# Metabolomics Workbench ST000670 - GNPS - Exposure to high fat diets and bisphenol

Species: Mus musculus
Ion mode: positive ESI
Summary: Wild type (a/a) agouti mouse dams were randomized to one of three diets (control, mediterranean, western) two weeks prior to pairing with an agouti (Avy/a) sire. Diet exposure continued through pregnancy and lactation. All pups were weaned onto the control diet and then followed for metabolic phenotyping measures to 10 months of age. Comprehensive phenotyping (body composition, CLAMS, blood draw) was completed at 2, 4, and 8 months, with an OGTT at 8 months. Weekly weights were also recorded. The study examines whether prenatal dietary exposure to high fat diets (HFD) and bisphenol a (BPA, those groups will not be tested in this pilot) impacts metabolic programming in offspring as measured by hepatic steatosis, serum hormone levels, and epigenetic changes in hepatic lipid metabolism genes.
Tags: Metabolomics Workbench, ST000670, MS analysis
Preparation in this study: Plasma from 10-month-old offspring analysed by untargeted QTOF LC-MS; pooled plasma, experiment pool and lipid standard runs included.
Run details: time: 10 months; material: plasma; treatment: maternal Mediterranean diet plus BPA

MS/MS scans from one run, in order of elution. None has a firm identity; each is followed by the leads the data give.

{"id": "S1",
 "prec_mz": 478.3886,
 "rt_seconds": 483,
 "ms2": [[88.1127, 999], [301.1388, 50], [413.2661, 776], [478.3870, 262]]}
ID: Ion formula probably C29H52NO4+. This scan alone may not settle the call.
Annotated peaks: 88.1127 C5H14N+ | 478.3870 precursor

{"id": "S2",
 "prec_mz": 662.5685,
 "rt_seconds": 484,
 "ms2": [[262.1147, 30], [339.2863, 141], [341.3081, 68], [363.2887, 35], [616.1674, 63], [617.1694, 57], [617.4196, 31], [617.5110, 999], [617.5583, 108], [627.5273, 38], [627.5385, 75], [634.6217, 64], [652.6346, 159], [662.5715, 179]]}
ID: Ion formula probably C41H76NO5+.
Annotated peaks: 617.5110 C39H69O5+ loss of C2H7N | 627.5385 C41H71O4+ loss of H2O + NH3 | 662.5715 precursor

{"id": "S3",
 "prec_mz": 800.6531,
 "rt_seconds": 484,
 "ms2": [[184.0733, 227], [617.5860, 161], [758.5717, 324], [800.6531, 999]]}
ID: Composition C46H91NO7P+; not identified further. Class: Glycerophospholipids.
Annotated peaks: 184.0733 C5H15NO4P+ | 617.5860 C41H77O3+ | 800.6531 precursor

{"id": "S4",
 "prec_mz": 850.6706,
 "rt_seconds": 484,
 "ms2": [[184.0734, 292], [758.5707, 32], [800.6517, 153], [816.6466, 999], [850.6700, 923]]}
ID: Ion formula probably C50H93NO7P+. This scan alone may not settle the call.

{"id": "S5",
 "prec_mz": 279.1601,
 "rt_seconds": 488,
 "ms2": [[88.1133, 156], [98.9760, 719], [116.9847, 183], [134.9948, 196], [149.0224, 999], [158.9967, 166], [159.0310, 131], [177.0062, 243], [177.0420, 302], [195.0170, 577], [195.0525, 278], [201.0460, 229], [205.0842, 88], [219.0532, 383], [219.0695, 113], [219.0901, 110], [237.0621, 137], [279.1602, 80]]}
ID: Ion C16H23O4+, likely [M+H]+ of C16H22O4; structure open. Much of the strong signal is not assigned to this ion.

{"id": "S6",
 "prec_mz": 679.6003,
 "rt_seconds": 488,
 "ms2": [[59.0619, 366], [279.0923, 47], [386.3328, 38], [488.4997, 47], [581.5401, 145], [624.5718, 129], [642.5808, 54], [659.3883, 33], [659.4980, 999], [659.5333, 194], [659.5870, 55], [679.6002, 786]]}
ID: Reads as inorganic or metal-containing ion. This scan alone may not settle the call.

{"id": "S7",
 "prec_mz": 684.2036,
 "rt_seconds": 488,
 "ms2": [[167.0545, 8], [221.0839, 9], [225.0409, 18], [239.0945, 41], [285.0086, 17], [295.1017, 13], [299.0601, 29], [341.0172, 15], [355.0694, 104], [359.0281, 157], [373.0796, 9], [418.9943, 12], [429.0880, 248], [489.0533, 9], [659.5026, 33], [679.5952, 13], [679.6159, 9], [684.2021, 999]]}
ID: Reads as siloxane background ion.

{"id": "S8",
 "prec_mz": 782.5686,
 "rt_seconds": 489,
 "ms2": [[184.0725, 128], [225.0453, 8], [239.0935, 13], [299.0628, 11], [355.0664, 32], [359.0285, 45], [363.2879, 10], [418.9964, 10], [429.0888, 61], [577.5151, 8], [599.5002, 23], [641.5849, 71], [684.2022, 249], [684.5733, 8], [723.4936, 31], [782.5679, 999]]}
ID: Ion formula probably C44H81NO8P+.

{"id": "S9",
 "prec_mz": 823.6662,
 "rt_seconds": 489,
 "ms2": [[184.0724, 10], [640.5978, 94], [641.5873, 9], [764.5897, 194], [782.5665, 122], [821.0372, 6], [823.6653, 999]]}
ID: Ion C46H93N2NaO6P+, likely [M+Na]+ of C46H93N2O6P; structure open.
Annotated peaks: 764.5897 C43H84NNaO6P+ loss of C3H9N | 823.6653 precursor

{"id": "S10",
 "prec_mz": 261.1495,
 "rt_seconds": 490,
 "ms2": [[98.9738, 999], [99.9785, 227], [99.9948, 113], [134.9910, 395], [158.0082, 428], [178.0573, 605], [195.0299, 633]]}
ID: Ion formula probably C16H21O3+. Another ion of the same compound would help confirm this.

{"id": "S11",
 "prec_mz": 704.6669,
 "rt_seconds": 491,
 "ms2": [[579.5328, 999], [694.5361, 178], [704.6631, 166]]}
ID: Tentative formulas, best first: C44H86N3O3+ 0.25. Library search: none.

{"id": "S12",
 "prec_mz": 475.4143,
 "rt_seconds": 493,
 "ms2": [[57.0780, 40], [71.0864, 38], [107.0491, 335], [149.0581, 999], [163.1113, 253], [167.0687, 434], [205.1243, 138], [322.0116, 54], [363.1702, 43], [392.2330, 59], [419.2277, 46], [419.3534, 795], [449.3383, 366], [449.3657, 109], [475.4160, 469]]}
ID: Composition C31H55O3+; not identified further. This scan alone may not settle the call.

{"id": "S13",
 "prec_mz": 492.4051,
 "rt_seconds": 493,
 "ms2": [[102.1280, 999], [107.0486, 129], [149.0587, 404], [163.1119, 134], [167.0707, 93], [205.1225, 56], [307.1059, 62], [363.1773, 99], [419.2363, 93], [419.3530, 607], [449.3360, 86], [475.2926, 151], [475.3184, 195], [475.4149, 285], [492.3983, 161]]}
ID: Ion formula probably C30H54NO4+. This scan alone may not settle the call.
Annotated peaks: 102.1280 C6H16N+ | 107.0486 C7H7O+ | 149.0587 C9H9O2+ | 163.1119 C11H15O+ | 167.0707 C9H11O3+ | 205.1225 C13H17O2+ | 419.3530 C27H47O3+ loss of C3H7NO

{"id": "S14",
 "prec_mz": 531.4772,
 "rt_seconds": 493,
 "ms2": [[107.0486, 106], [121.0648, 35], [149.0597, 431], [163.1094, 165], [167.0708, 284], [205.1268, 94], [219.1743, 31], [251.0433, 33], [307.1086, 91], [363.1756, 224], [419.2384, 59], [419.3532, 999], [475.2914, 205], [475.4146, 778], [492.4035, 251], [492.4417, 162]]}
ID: Likely Irganox 1076, CCCCCCCCCCCCCCCCCCOC(=O)CCc1cc(C(C)(C)C)c(O)c(C(C)(C)C)c1 or a close isomer (C35H62O3, [M+H]+). Class: Fatty Acyls.
Annotated peaks: 107.0486 C7H7O+ | 149.0597 C9H9O2+ | 167.0708 C9H11O3+ | 419.3532 C27H47O3+ | 475.4146 C31H55O3+ loss of C4H8
Ranked candidates for C35H62O3 [M+H]+: Irganox 1076, CCCCCCCCCCCCCCCCCCOC(=O)CCc1cc(C(C)(C)C)c(O)c(C(C)(C)C)c1 0.74 | none of these 0.26

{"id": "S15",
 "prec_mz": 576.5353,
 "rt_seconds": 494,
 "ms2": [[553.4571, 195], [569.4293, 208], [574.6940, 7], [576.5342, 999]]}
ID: Ion formula probably C37H70NO3+. This scan alone may not settle the call.

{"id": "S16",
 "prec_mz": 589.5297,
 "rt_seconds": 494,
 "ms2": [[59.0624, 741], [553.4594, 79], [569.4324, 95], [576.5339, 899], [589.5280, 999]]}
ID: Composition C37H69N2O3+; not identified further. Another ion of the same compound would help confirm this. Much of the strong signal is not assigned to this ion.

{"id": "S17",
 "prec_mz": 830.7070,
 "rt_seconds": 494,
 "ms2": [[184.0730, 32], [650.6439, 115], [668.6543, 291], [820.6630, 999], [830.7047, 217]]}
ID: Ion formula probably C48H96NO9+.

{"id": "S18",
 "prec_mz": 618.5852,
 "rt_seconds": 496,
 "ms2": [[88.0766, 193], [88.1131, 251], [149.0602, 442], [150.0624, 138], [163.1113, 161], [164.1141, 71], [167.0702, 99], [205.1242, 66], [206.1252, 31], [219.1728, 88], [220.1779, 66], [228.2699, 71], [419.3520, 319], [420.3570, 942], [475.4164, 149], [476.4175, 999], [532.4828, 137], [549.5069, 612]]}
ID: Fragments with one fitting formula: 88.1131 C5H14N+, 88.0766 C4H10NO+. No formula scored well. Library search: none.

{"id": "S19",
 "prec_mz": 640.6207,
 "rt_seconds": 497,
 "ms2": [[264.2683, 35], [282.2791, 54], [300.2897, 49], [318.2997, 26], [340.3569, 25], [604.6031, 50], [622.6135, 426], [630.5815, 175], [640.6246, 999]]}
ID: Tentatively the lipid Cer 40:0;O3 (C40H81NO4, [M+H]+).
Annotated peaks: 264.2683 C18H34N+ | 282.2791 C18H36NO+ | 300.2897 C18H38NO2+ | 318.2997 C18H40NO3+ | 340.3569 C22H46NO+ | 604.6031 C40H78NO2+ loss of 2 H2O | 622.6135 C40H80NO3+ loss of H2O | 640.6246 precursor

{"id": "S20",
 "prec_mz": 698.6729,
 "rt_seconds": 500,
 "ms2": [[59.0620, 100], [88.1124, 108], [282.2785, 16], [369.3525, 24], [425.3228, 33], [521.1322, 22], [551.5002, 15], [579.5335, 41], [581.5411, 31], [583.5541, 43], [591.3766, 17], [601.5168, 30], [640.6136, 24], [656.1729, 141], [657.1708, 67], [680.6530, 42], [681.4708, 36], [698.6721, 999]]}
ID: Reads as inorganic or metal-containing ion. This scan alone may not settle the call.

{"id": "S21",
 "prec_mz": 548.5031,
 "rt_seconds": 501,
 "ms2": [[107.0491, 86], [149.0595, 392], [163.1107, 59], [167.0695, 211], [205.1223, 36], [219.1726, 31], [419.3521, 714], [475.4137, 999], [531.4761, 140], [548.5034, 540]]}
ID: Likely Irganox 1076, CCCCCCCCCCCCCCCCCCOC(=O)CCc1cc(C(C)(C)C)c(O)c(C(C)(C)C)c1 or a close isomer (C35H62O3, [M+NH4]+). Class: Fatty Acyls.
Annotated peaks: 107.0491 C7H7O+ | 149.0595 C9H9O2+ | 163.1107 C11H15O+ | 167.0695 C9H11O3+ | 419.3521 C27H47O3+ | 475.4137 C31H55O3+ loss of C4H11N | 531.4761 C35H63O3+ loss of NH3 | 548.5034 precursor
Ranked candidates for C35H62O3 [M+NH4]+: Irganox 1076, CCCCCCCCCCCCCCCCCCOC(=O)CCc1cc(C(C)(C)C)c(O)c(C(C)(C)C)c1 0.77 | octadecyl 3-(2,3-ditert-butyl-4-hydroxyphenyl)propanoate, CCCCCCCCCCCCCCCCCCOC(=O)CCc1ccc(O)c(C(C)(C)C)c1C(C)(C)C 0.03 | none of these 0.20

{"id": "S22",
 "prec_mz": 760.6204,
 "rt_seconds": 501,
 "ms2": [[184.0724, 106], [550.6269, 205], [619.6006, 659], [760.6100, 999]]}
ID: Ion formula probably C43H87NO7P+. Class: Glycerophospholipids.
Annotated peaks: 184.0724 C5H15NO4P+ | 550.6269 C38H80N+ | 619.6006 C41H79O3+

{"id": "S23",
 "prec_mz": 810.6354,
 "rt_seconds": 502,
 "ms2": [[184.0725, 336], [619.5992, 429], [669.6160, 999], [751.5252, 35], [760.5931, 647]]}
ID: Ion formula probably C47H89NO7P+. This scan alone may not settle the call.
Annotated peaks: 184.0725 C5H15NO4P+ | 619.5992 C41H79O3+ | 669.6160 C45H81O3+

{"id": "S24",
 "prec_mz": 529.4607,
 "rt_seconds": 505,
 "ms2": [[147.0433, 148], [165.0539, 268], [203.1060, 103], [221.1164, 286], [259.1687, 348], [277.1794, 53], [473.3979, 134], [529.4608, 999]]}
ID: [M+H]+ of C35H60O3; a weak lead is CCCCCCCCCCCCCCCCCCOC(=O)C=Cc1cc(C(C)(C)C)c(O)c(C(C)(C)C)c1 or something close to it. Class: Fatty Acyls.
Annotated peaks: 147.0433 C9H7O2+ | 165.0539 C9H9O3+ | 203.1060 C13H15O2+ | 221.1164 C13H17O3+ | 259.1687 C17H23O2+ | 277.1794 C17H25O3+ | 473.3979 C31H53O3+ loss of C4H8 | 529.4608 precursor
Ranked candidates for C35H60O3 [M+H]+: CCCCCCCCCCCCCCCCCCOC(=O)C=Cc1cc(C(C)(C)C)c(O)c(C(C)(C)C)c1 0.69 | none of these 0.31

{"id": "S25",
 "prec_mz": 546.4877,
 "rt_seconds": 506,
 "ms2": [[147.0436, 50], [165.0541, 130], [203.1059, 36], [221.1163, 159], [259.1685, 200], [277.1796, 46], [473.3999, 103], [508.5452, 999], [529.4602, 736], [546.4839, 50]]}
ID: Composition C35H64NO3+; not identified further.
Annotated peaks: 147.0436 C9H7O2+ | 165.0541 C9H9O3+ | 221.1163 C13H17O3+ | 259.1685 C17H23O2+ | 277.1796 C17H25O3+ | 473.3999 C31H53O3+ loss of C4H11N | 529.4602 C35H61O3+ loss of NH3 | 546.4839 precursor
